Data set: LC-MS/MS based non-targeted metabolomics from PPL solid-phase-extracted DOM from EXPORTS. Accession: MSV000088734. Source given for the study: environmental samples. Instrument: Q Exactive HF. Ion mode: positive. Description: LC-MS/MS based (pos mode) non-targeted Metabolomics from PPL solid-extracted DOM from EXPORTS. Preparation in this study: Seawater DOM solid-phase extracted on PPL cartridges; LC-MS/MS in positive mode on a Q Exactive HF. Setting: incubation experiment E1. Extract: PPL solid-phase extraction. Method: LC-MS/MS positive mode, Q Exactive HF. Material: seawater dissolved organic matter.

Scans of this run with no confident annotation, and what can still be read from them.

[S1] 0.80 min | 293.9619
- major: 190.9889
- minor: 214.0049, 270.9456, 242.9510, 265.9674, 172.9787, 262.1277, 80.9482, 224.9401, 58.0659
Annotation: Likely inorganic or metal-containing ion. A better scan would help confirm this. Estimated probability 0.78.

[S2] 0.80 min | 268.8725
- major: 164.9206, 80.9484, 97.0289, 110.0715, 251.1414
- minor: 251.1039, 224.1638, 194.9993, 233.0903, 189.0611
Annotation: Likely inorganic or metal-containing ion. A better scan would help confirm this. Estimated probability 0.78.

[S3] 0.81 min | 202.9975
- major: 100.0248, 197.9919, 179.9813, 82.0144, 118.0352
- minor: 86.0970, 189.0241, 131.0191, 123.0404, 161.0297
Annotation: Reads as magnesium adduct ion (MgC4H7N2O4S+). Estimated probability 0.50.

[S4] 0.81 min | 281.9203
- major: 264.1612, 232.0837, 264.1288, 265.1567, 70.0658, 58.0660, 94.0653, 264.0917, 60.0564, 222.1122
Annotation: Fragments with one fitting formula: 70.0658 C4H8N+. Often a marker: 70.0658 (proline immonium); isomers are possible.

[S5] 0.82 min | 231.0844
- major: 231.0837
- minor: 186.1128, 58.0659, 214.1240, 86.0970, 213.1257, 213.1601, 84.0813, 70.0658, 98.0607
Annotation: Fragments with one fitting formula: 98.0607 C5H8NO+, 84.0813 C5H10N+, 70.0658 C4H8N+. Often a marker: 84.0813 (lysine or pipecolate immonium), 70.0658 (proline immonium); isomers are possible.

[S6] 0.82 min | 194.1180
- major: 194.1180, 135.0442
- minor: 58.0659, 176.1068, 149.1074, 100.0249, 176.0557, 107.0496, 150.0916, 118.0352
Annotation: [M]+ of C11H16NO2; best candidate, uncertain: (4-carboxyphenyl)methyl-trimethylazanium, C[N+](C)(C)Cc1ccc(C(=O)O)cc1. Estimated probability 0.54.
Ranked candidates for C11H16NO2 [M]+: 0.54 (4-carboxyphenyl)methyl-trimethylazanium, C[N+](C)(C)Cc1ccc(C(=O)O)cc1; 0.06 (3-carboxyphenyl)methyl-trimethylazanium, C[N+](C)(C)Cc1cccc(C(=O)O)c1; 0.40 other
Peaks: 58.0659: C3H8N+; 107.0496: C7H7O+; 135.0442: C8H7O2+; 150.0916: C9H12NO+; 176.1068: C11H14NO+; 194.1180: C11H16NO2+ precursor

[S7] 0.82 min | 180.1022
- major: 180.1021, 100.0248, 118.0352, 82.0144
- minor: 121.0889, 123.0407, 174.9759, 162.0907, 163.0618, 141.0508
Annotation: The ion is C10H14NO2+. A better scan would help confirm this.

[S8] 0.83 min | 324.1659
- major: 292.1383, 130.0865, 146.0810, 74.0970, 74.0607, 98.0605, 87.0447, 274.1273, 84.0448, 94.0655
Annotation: Ion C13H26NO8+, likely [M+H]+ of C13H25NO8; structure open. A better scan would help confirm this. Estimated probability 0.88.
Peaks: 74.0607: C3H8NO+; 74.0970: C4H12N+; 84.0448: C4H6NO+; 87.0447: C4H7O2+; 94.0655: C6H8N+; 98.0605: C5H8NO+; 130.0865: C6H12NO2+; 146.0810: C6H12NO3+

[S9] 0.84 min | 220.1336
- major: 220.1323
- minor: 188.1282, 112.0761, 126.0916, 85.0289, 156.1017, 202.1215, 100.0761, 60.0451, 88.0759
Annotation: Fragments with one fitting formula: 126.0916 C7H12NO+, 112.0761 C6H10NO+, 100.0761 C5H10NO+, 88.0759 C4H10NO+, 85.0289 C4H5O2+.

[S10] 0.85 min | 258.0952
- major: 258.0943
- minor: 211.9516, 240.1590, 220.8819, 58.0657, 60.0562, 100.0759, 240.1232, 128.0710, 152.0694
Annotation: The ion is C9H17NNaO6+. Another ion of the same compound would help confirm this.

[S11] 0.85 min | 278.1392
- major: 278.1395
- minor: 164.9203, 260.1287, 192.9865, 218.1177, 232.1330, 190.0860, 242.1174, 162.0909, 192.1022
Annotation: Tentative composition C15H20NO4+.

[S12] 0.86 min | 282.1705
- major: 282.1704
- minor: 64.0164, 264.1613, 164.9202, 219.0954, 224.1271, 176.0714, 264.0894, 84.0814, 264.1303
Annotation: [M+H]+ of C15H23NO4, probably ethyl 4-[bis(2-hydroxypropyl)amino]benzoate, CCOC(=O)c1ccc(N(CC(C)O)CC(C)O)cc1.

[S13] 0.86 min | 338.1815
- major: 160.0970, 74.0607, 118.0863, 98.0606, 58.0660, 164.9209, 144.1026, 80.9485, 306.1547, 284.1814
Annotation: Ion C14H28NO8+, likely [M+H]+ of C14H27NO8; structure open. Estimated probability 0.80.
Peaks: 58.0660: C3H8N+; 74.0607: C3H8NO+; 98.0606: C5H8NO+; 118.0863: C5H12NO2+; 144.1026: C7H14NO2+; 160.0970: C7H14NO3+

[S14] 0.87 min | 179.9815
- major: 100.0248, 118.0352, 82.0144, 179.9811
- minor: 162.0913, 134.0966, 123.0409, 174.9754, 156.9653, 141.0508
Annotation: Precursor loses SO3 to 100.0248.

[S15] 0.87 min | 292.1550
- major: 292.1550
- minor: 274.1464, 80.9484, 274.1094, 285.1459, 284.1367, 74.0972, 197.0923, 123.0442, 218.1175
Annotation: The ion is C16H22NO4+. A better scan would help confirm this.
